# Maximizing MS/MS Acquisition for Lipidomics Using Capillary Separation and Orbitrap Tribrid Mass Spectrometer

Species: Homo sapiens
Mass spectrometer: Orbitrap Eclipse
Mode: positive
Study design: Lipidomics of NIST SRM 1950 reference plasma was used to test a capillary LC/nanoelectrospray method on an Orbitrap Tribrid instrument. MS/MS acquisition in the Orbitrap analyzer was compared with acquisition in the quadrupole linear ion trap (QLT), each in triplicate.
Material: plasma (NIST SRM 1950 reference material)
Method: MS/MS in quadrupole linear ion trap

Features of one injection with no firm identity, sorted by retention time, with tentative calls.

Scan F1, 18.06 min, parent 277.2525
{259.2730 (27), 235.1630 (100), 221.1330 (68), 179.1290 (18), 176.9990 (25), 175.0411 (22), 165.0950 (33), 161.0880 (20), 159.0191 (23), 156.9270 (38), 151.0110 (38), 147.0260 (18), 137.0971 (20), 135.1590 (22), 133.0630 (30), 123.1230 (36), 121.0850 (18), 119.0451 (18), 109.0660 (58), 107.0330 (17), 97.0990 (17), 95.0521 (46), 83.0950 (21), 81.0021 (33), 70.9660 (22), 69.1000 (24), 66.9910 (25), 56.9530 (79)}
Composition C19H33O+; not identified further. A better scan would help confirm this. Some main peaks are unassigned, so the spectrum may be mixed.

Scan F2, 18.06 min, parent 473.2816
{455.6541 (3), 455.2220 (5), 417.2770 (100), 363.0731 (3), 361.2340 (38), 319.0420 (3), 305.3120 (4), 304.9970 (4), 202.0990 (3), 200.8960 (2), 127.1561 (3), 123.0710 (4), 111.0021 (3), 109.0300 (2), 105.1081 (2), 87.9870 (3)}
Tentative composition C28H42O4P+. A better scan would help confirm this.

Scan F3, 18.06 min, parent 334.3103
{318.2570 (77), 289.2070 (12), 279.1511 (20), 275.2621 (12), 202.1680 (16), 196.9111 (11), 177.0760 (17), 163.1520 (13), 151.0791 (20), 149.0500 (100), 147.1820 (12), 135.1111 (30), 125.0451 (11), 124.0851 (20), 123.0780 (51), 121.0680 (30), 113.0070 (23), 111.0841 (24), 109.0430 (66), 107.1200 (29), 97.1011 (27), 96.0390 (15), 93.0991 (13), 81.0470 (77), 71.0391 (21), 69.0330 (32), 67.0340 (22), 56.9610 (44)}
Tentative composition C22H40NO+. Some main peaks are unassigned, so the spectrum may be mixed.

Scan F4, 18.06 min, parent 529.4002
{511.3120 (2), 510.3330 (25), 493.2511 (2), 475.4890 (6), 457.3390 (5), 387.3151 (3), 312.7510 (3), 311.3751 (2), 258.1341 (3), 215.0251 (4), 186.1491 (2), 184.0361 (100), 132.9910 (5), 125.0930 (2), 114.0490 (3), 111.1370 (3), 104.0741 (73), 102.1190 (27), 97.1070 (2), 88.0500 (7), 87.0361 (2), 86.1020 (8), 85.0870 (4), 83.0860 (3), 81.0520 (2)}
Tentative formulas, best first: C28H59NaO5P+ 0.25.

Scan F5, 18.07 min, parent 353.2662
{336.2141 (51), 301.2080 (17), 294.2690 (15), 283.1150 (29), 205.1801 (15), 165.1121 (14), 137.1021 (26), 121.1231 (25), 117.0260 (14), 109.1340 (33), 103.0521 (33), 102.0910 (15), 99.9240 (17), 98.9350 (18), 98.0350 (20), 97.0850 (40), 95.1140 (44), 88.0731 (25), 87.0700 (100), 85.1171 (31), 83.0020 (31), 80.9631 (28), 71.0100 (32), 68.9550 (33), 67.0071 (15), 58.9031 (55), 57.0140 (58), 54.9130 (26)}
Unknown.

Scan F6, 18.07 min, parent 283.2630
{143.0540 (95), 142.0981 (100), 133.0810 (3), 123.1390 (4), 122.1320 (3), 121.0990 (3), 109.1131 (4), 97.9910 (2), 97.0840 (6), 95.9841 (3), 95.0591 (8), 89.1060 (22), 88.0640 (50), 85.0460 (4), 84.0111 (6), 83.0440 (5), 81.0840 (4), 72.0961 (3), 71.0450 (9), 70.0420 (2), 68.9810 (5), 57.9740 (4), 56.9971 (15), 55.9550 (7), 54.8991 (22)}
Tentative composition C18H35O2+. Some main peaks are unassigned, so the spectrum may be mixed.

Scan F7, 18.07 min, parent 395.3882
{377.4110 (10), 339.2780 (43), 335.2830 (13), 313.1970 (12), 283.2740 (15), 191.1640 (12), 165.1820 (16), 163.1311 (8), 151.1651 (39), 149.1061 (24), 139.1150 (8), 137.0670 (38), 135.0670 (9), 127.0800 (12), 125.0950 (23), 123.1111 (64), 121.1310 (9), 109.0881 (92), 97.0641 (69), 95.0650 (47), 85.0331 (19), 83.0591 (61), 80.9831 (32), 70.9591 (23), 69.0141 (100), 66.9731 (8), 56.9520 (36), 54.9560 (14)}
Composition C26H51O2+; not identified further. A better scan would help confirm this.

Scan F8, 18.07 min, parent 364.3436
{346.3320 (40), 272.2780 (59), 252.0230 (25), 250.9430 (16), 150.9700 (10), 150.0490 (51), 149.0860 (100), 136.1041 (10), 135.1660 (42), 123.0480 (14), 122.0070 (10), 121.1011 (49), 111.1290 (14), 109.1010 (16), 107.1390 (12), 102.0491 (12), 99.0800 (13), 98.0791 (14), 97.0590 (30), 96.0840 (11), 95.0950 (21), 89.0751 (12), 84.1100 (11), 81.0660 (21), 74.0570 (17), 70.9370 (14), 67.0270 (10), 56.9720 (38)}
Neutral losses: H2O to 346.3320.

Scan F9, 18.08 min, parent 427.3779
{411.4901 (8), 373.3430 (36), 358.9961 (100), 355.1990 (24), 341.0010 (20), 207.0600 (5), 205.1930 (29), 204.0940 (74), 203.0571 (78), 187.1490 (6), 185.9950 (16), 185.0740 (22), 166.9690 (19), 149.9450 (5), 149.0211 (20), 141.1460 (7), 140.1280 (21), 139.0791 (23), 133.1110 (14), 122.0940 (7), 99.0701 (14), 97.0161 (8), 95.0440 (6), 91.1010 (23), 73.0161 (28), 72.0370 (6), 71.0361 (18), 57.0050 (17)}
Composition C26H51O4+; not identified further. A better scan would help confirm this. Some main peaks are unassigned, so the spectrum may be mixed.

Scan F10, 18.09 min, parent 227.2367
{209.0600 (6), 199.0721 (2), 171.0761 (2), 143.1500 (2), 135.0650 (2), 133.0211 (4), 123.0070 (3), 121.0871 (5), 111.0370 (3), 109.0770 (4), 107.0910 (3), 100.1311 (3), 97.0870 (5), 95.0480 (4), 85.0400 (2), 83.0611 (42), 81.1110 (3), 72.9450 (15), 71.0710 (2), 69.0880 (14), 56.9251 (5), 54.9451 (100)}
Composition C15H31O+; not identified further. A better scan would help confirm this. Some main peaks are unassigned, so the spectrum may be mixed.

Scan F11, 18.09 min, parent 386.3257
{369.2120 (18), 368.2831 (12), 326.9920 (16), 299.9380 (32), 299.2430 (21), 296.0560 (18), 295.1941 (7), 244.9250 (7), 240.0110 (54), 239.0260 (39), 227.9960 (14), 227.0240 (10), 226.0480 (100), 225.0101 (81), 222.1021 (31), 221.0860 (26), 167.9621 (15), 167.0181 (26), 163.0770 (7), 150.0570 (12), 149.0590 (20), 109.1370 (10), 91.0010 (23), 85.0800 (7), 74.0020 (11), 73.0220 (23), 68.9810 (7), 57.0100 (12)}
Reads as siloxane background ion. A better scan would help confirm this. (p = 0.93)

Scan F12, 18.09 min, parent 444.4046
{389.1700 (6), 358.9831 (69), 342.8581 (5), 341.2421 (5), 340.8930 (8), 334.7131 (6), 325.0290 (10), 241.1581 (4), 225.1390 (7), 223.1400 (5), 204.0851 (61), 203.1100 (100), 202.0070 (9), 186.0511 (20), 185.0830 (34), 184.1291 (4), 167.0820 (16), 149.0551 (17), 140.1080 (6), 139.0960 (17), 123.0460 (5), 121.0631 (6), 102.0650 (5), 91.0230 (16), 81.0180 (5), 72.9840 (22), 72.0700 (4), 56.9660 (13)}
Tentative composition C26H54NO4+. Some main peaks are unassigned, so the spectrum may be mixed.

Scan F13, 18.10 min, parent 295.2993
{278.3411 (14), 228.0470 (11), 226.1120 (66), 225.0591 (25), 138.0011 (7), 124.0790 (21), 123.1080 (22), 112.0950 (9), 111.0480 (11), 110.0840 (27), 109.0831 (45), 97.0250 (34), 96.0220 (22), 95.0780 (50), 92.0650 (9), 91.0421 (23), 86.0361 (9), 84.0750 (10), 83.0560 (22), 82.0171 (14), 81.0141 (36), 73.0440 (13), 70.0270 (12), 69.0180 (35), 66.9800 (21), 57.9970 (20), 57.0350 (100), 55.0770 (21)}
Composition C20H39O+; not identified further. A better scan would help confirm this. Some main peaks are unassigned, so the spectrum may be mixed.

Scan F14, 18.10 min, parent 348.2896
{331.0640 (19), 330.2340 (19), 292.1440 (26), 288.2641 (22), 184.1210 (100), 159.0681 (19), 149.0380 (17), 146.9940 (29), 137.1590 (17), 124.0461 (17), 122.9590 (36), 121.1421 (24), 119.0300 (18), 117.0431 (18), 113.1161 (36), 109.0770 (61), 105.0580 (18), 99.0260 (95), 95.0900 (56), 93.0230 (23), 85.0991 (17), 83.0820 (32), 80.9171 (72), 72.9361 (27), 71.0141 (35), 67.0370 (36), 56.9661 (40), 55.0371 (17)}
Tentative composition C22H38NO2+. Some main peaks are unassigned, so the spectrum may be mixed.

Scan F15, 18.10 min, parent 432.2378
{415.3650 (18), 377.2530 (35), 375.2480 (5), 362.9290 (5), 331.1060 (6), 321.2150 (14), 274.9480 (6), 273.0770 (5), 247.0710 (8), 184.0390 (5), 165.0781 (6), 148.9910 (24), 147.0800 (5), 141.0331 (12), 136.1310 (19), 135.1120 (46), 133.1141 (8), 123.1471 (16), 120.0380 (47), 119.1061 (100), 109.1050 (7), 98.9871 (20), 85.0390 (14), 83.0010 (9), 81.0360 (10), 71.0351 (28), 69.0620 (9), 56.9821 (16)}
Tentative composition C24H34NO6+. Some main peaks are unassigned, so the spectrum may be mixed.

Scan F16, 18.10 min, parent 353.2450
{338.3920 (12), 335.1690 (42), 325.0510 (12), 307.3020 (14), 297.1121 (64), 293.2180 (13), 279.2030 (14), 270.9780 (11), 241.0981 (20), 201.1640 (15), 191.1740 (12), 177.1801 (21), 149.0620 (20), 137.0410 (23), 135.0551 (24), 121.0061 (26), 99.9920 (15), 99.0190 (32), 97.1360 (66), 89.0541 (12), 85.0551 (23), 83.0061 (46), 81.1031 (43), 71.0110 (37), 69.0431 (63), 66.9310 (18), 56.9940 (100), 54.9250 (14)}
Tentative composition C22H34NaO2+. This ion alone may not settle the call.

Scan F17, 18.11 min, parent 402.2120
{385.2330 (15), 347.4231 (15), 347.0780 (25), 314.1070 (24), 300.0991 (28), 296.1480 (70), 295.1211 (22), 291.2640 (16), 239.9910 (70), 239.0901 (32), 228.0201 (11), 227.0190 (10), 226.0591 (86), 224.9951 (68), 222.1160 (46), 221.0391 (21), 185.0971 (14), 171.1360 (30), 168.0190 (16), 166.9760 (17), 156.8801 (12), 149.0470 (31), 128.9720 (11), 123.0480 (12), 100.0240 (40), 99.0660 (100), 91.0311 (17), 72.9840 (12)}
Reads as siloxane background ion. A better scan would help confirm this. (p = 0.93)

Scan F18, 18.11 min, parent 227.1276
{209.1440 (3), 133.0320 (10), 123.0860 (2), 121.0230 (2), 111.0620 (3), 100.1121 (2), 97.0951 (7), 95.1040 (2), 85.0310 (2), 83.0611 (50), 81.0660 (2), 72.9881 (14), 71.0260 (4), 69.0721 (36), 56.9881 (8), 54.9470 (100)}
Composition C12H19O4+; not identified further. A better scan would help confirm this. Some main peaks are unassigned, so the spectrum may be mixed.

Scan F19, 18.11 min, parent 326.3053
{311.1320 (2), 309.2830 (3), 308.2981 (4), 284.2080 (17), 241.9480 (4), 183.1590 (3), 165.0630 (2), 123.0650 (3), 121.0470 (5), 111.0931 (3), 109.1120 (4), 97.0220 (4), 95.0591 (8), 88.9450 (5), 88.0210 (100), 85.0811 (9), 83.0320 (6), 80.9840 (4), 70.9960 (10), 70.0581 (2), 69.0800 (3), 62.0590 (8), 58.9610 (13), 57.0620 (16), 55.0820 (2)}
Composition C20H40NO2+; not identified further. Some main peaks are unassigned, so the spectrum may be mixed.
